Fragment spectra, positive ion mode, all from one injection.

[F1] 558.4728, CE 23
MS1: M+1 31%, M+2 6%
397.3311 1.00 "C24H45O4+"; 369.3006 0.41 "C22H41O4+"; 133.0860 0.10; 515.6993 0.08; 89.0597 0.07; 184.8048 0.07
Annotation: Tentative composition C32H64NO6+. Eluted at 8.3 min.

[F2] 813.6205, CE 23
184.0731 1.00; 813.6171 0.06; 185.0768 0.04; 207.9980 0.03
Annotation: Probably PC 38:3, C46H86NO8P, as [M+H]+. The selected precursor is its M+1 isotope peak. The spectrum may be mixed. Eluted at 8.2 min.

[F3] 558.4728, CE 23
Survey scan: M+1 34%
397.3309 1.00 "C24H45O4+"; 369.2993 0.55 "C22H41O4+"; 379.2598 0.11; 219.0065 0.08; 115.0528 0.08; 158.8667 0.08
Annotation: Tentative composition C32H64NO6+. Eluted at 8.2 min.

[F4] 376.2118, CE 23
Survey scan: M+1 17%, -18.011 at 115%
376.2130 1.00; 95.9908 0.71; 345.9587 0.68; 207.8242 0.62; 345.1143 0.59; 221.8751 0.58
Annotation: Tentative composition C21H30NO5+. A better scan would help confirm this. Much of the strong signal is not assigned to this ion. Eluted at 8.3 min.

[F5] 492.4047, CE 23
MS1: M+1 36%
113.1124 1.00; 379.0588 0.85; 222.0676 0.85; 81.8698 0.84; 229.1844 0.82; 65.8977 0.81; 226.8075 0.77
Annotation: Tentative composition C30H54NO4+. A better scan would help confirm this. Much of the strong signal is not assigned to this ion. Eluted at 8.4 min.

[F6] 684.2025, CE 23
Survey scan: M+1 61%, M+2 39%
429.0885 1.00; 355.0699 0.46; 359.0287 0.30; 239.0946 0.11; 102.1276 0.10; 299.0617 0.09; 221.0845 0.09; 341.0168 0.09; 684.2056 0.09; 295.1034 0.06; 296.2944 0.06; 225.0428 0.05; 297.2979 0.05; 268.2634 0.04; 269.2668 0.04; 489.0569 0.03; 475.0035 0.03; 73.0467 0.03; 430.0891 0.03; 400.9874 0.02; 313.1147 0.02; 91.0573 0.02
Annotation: Likely siloxane background ion. Eluted at 8.2 min.

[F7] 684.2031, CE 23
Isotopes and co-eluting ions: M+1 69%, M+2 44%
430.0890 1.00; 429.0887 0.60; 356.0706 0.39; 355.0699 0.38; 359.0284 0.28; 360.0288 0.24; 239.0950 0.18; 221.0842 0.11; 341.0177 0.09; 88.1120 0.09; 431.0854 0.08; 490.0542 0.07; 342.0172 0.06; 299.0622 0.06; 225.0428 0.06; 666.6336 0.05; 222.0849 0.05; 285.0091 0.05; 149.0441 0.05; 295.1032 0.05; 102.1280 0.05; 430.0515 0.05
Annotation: Likely siloxane background ion. Eluted at 8.3 min.

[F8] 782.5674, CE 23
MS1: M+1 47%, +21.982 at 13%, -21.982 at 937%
782.5652 1.00 "C42H82NNaO8P+ (precursor)"; 723.4904 0.43; 184.0732 0.38; 599.4995 0.25 "C37H68NaO4+"; 392.3237 0.23; 739.5243 0.14 "C40H77NaO8P+ (C2H5N lost)"; 641.5364 0.12; 146.9817 0.12 "C2H5NaO4P+"; 164.0082 0.12 "C2H8NNaO4P+"; 393.3277 0.12; 391.3201 0.09 "C25H43O3+"; 86.0965 0.07 "C5H12N+"; 577.5173 0.06; 619.5629 0.05 "C38H76NaO4+"; 483.3685 0.04; 390.2757 0.03; 391.2818 0.03 "C22H40NaO4+"; 102.1275 0.03 "C6H16N+"; 120.9660 0.03; 392.2884 0.03; 202.0656 0.02 "C15H8N+"; 600.5007 0.02
Annotation: Tentative composition C42H82NNaO8P+. Class: Glycerophospholipids. Eluted at 8.2 min.

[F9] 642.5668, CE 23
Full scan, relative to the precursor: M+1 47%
102.1277 1.00; 453.3942 0.47 "C28H53O4+"; 481.4252 0.31 "C30H57O4+"; 425.3625 0.22 "C26H49O4+"; 211.9549 0.20; 582.3647 0.19; 346.8940 0.18; 552.3880 0.18; 557.4688 0.18; 121.0550 0.18; 94.9156 0.18; 117.9622 0.17
Annotation: Tentative composition C38H76NO6+. Class: Glycerolipids. Eluted at 8.2 min.

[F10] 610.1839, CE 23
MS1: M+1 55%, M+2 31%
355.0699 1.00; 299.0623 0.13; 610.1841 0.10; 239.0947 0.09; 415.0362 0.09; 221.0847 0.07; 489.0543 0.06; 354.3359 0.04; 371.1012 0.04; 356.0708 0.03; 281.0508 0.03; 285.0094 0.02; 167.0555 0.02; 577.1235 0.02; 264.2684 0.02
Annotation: Likely siloxane background ion. Eluted at 8.3 min.

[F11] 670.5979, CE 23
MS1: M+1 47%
102.1276 1.00; 109.1459 0.09; 337.8896 0.08; 583.8241 0.08; 413.4706 0.08; 131.8714 0.07; 206.9079 0.07; 233.1720 0.07; 262.2523 0.07 "C18H32N+"; 296.0465 0.07; 91.0024 0.07 "C2H3O4+"; 134.9623 0.07; 76.9635 0.06
Annotation: Ion formula C40H80NO6+; adduct and structure open. Class: Glycerolipids. A better scan would help confirm this. Eluted at 8.3 min.

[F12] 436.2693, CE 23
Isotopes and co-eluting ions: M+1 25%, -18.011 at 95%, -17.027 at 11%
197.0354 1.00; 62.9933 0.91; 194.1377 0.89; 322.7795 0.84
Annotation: Tentative composition C24H38NO6+. Much of the strong signal is not assigned to this ion. Eluted at 8.2 min.

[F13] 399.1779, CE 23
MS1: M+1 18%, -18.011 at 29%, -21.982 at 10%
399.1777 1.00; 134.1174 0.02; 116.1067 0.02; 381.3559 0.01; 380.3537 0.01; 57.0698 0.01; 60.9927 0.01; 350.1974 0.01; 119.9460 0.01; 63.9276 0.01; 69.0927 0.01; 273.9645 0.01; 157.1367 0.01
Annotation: Tentative composition C21H28NaO6+. Another ion of the same compound would help confirm this. Eluted at 8.3 min.

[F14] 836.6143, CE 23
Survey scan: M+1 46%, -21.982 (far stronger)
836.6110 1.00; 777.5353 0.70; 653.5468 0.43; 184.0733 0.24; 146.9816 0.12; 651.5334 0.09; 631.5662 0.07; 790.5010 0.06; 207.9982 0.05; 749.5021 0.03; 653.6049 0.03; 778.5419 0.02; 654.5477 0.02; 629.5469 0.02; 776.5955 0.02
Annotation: Tentative composition C48H87NO8P+. Eluted at 8.2 min.

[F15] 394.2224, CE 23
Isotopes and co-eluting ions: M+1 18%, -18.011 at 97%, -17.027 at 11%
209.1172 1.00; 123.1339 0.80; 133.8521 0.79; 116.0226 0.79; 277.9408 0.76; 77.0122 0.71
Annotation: Tentative composition C21H32NO6+. A better scan would help confirm this. Eluted at 8.3 min.

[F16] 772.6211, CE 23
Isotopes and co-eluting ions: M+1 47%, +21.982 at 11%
184.0731 1.00 "C5H15NO4P+"; 772.6215 0.22 "C44H87NO7P+ (precursor)"; 631.5643 0.04; 631.6223 0.03
Annotation: Probably PC O-36:2, C44H86NO7P, as [M+H]+. Eluted at 8.3 min.

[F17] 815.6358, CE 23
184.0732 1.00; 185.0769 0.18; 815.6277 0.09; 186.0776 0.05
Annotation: Lipid PC 38:2 (C46H88NO8P, [M+H]+); chains and positions are not fixed. The selected precursor is its M+1 isotope peak. The spectrum may be mixed. Eluted at 8.2 min.

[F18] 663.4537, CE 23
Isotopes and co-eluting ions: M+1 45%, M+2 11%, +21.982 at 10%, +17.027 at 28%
607.3905 1.00 "C38H56O4P+ (C4H8 lost)"; 551.3281 0.79 "C34H48O4P+"; 663.4529 0.35 "C42H64O4P+ (precursor)"; 495.2657 0.24 "C30H40O4P+"; 608.3942 0.04; 552.3302 0.04; 380.3517 0.03; 381.3562 0.03
Annotation: [M+H]+ of C42H63O4P, probably Tris(2,4-di-tert-butylphenyl)phosphate, CC(C)(C)c1ccc(OP(=O)(Oc2ccc(C(C)(C)C)cc2C(C)(C)C)Oc2ccc(C(C)(C)C)cc2C(C)(C)C)c(C(C)(C)C)c1. Class: Organic phosphoric acids and derivatives. Eluted at 8.3 min.
Ranked candidates for C42H63O4P [M+H]+: 0.78 Tris(2,4-di-tert-butylphenyl)phosphate, CC(C)(C)c1ccc(OP(=O)(Oc2ccc(C(C)(C)C)cc2C(C)(C)C)Oc2ccc(C(C)(C)C)cc2C(C)(C)C)c(C(C)(C)C)c1 | 0.22 other

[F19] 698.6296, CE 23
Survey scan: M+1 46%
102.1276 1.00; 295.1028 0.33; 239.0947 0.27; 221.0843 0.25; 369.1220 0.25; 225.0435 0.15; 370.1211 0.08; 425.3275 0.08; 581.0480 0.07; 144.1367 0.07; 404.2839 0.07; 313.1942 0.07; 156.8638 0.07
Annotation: Tentative composition C42H84NO6+. A better scan would help confirm this. Eluted at 8.3 min.

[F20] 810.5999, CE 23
751.5872 1.00 "C44H82NO6P+•"; 184.0733 0.33 "C5H15NO4P+"; 627.5891 0.22; 750.5772 0.20 "C44H81NO6P+ (C2H4O2 lost)"; 627.5312 0.18; 264.2686 0.16 "C18H34N+"; 630.6177 0.13 "C42H80NO2+"; 86.0964 0.11 "C5H12N+"; 626.5837 0.11; 792.6705 0.09; 146.9818 0.09; 612.6065 0.06 "C42H78NO+"; 669.5814 0.04; 605.5500 0.04
Annotation: Probably PC 38:4, C46H84NO8P, as [M+H]+. The spectrum may be mixed. Eluted at 8.2 min.

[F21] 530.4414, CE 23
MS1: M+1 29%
369.3004 1.00 "C22H41O4+"; 266.1749 1.00 "C15H24NO3+"; 374.0803 0.24; 305.9784 0.24; 92.8565 0.23; 332.9868 0.23
Annotation: Tentative composition C30H60NO6+. Eluted at 8.3 min.

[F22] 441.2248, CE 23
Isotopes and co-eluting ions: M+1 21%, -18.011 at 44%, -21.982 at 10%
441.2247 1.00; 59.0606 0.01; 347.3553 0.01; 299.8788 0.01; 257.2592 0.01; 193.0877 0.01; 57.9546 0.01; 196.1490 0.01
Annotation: Tentative composition C24H34NaO6+. Another ion of the same compound would help confirm this. Eluted at 8.4 min.

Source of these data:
Organism: Homo sapiens
MS platform: Thermo Orbitrap Exploris 240
Time: 48 hours post infection
Material: cultured fibroblast cells
Strain: HFF-hTERT fibroblasts
Treatment: HCMV infection (TB40/E-GFP)
Run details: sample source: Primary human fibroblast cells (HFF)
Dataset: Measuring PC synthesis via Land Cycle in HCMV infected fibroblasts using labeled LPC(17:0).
